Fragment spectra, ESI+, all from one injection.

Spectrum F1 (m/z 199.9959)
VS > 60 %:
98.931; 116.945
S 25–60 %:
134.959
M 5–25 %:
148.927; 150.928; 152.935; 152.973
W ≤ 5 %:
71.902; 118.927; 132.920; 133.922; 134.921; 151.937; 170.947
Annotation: Likely inorganic or metal-containing ion. Elutes at 588 s.

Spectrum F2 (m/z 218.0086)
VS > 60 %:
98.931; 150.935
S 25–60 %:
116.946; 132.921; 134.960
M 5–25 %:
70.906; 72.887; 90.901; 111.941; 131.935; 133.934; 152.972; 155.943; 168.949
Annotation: Likely inorganic or metal-containing ion. Elutes at 585 s.

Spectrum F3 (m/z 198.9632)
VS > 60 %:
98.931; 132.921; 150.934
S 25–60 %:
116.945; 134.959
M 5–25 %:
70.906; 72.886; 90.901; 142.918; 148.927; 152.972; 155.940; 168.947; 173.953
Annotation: Likely inorganic or metal-containing ion. Elutes at 590 s.

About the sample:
Organism or sample type: Xenorhabdus hominickii
Mass spectrometer: impact HD
Extract: water
Strain: DSM 17903
Setting: growth temperature 28 C
Medium: DSMZ medium 535
Study: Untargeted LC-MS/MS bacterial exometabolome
